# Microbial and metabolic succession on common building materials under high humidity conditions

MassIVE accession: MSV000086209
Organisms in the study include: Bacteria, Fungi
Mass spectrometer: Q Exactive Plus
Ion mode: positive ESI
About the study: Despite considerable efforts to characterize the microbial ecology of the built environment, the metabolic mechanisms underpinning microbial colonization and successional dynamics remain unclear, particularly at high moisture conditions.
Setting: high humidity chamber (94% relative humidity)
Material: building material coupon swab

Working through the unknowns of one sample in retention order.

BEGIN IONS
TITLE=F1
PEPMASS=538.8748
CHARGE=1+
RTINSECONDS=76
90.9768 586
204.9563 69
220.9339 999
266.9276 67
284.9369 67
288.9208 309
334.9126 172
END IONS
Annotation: Likely inorganic or metal-containing ion.

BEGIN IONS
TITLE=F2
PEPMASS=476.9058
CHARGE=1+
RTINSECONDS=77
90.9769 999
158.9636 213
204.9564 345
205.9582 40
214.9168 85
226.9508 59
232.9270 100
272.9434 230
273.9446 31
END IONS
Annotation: Likely inorganic or metal-containing ion.

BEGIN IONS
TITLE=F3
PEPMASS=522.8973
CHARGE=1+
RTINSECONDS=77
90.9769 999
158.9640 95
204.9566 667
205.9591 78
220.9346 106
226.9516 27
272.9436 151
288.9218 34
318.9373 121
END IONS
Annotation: Likely inorganic or metal-containing ion.

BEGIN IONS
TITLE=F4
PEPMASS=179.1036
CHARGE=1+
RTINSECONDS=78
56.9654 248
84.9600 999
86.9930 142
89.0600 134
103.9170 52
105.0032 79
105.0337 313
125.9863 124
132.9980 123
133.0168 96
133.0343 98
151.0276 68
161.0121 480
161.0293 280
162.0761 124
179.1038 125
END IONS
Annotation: Composition C9H16NaO2+; not identified further. Another ion of the same compound would help confirm this. Some main peaks are unassigned, so the spectrum may be mixed.

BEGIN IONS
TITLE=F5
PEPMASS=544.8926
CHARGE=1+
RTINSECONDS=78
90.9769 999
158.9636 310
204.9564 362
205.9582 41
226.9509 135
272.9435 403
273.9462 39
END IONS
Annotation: Likely inorganic or metal-containing ion.

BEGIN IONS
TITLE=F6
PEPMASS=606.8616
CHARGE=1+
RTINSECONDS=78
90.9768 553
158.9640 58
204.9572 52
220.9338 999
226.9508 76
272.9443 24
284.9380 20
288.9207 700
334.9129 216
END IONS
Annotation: Likely inorganic or metal-containing ion.

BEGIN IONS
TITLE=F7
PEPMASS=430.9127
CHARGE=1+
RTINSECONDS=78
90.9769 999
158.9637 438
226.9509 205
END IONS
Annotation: Reads as salt cluster ion (C6H6O12Na7+).

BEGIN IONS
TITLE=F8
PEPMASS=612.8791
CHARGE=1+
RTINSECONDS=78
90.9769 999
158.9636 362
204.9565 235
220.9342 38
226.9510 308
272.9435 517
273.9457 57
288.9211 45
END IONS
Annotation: Likely inorganic or metal-containing ion.

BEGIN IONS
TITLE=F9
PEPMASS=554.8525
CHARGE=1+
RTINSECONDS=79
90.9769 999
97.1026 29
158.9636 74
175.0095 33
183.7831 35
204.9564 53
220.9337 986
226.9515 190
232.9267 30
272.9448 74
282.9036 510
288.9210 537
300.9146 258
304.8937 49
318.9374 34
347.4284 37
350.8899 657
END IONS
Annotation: Likely inorganic or metal-containing ion.

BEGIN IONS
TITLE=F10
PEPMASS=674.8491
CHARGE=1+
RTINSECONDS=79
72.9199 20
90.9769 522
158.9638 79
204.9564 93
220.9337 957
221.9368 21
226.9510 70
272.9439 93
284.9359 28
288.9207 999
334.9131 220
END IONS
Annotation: Likely inorganic or metal-containing ion.

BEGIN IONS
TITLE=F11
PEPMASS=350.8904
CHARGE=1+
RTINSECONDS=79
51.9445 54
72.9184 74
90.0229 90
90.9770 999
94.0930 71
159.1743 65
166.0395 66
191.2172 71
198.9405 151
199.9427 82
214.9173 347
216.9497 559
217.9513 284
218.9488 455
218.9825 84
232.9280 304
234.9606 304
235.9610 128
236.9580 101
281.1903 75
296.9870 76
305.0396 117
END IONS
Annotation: Likely inorganic or metal-containing ion.

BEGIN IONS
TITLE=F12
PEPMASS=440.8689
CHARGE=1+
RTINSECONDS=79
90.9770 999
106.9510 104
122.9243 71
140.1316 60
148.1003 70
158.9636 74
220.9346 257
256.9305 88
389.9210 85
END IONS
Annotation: Likely inorganic or metal-containing ion. This scan alone may not settle the call.

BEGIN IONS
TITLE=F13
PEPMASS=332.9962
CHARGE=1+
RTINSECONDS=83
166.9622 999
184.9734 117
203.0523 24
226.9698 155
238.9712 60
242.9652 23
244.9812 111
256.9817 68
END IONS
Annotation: Likely inorganic or metal-containing ion.

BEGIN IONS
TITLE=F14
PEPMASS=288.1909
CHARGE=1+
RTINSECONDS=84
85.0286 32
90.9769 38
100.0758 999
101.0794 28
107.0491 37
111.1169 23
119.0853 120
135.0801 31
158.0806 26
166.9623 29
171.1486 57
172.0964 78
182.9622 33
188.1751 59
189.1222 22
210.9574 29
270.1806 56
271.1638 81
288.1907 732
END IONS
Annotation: Likely N1-acetyl,N8-succinylspermidine, CC(=O)NCCCNCCCCNC(=O)CCC(=O)O (C13H25N3O4, [M+H]+).
Peak assignments: 288.1907 = precursor | 271.1638 = C13H23N2O4+ | 270.1806 = C13H24N3O3+ | 188.1751 = C9H22N3O+ from *NCCCCNCCCNC(C)=O | 172.0964 = C8H14NO3+ from *CCCCNC(=O)CCC(=O)O | 171.1486 = C9H19N2O+ from *CCCCNCCCNC(C)=O | 119.0853 = C9H11+ | 100.0758 = C5H10NO+ from *CCCNC(C)=O
Structure candidates for C13H25N3O4 [M+H]+, most likely first: N1-acetyl,N8-succinylspermidine, CC(=O)NCCCNCCCCNC(=O)CCC(=O)O 0.72 | N1-succinyl,N8-acetylspermidine, CC(=O)NCCCCNCCCNC(=O)CCC(=O)O 0.06 | something else 0.22

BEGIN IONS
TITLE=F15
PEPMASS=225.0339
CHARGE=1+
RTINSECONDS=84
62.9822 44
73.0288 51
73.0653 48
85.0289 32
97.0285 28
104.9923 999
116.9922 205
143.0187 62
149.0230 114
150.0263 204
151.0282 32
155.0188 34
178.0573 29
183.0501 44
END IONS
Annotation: Low-mass fragments fit 73.0288 C3H5O2+. Tentative formulas, best first: C5H9N2O8+ 0.23.

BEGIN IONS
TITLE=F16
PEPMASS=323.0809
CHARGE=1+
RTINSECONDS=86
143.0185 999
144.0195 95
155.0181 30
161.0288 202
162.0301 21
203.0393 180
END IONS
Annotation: Mass differences fit C6H10O5 to 161.0288, C6H12O6 to 143.0185.

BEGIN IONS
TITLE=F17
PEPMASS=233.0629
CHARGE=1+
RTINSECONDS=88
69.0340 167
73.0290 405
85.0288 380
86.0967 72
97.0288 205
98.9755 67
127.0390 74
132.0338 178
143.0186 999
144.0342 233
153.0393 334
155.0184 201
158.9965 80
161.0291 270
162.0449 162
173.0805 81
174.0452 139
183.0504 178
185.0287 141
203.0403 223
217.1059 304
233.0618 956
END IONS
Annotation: Tentative composition C7H14NaO7+. This spectrum alone may not be enough to confirm it.
Peak assignments: 233.0618 = precursor | 183.0504 = C5H11O7+ | 155.0184 = C3H7O7+ | 153.0393 = C4H9O6+ | 143.0186 = C2H7O7+ | 127.0390 = C6H7O3+ | 97.0288 = C5H5O2+ | 85.0288 = C4H5O2+ | 73.0290 = C3H5O2+ | 69.0340 = C4H5O+

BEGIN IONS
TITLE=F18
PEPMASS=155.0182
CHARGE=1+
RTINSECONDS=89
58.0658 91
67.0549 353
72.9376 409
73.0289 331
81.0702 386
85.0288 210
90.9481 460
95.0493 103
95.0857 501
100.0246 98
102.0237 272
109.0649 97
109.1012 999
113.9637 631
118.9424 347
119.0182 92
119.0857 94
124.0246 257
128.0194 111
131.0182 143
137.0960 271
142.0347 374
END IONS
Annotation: Low-mass fragments fit 95.0493 C6H7O+, 85.0288 C4H5O2+, 67.0549 C5H7+.

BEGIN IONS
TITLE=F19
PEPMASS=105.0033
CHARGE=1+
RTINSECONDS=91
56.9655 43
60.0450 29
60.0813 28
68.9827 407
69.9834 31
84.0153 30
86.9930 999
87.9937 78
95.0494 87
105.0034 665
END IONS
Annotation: Mass differences fit H2O to 86.9930, 2 H2O to 68.9827.

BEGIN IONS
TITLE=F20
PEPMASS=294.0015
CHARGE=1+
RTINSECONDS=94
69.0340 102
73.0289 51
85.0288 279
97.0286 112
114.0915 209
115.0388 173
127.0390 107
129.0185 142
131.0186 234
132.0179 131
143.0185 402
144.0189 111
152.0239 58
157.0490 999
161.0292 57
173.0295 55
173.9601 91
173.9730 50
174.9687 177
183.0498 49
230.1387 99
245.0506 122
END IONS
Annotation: Low-mass fragments fit 129.0185 C5H5O4+, 127.0390 C6H7O3+, 115.0388 C5H7O3+, 97.0286 C5H5O2+, 85.0288 C4H5O2+, 73.0289 C3H5O2+, 69.0340 C4H5O+.

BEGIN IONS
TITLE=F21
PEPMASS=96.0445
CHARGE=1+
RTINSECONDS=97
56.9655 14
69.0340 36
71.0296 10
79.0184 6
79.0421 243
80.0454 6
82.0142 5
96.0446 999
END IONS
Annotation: Ion C5H6NO+, likely [M+H]+ of C5H5NO; structure open.
Peak assignments: 96.0446 = precursor | 79.0421 = C5H5N+• | 69.0340 = C4H5O+
Structure candidates for C5H5NO [M+H]+, most likely first: Pyridine-N-oxide, [O-][n+]1ccccc1 0.24 | something else 0.76

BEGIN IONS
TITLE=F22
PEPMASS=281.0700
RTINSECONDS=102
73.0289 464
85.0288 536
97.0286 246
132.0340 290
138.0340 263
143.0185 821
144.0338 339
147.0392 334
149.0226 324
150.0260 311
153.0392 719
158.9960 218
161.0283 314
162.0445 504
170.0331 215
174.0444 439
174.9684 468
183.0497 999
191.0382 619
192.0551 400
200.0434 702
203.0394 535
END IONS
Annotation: Low-mass fragments fit 97.0286 C5H5O2+, 85.0288 C4H5O2+, 73.0289 C3H5O2+.
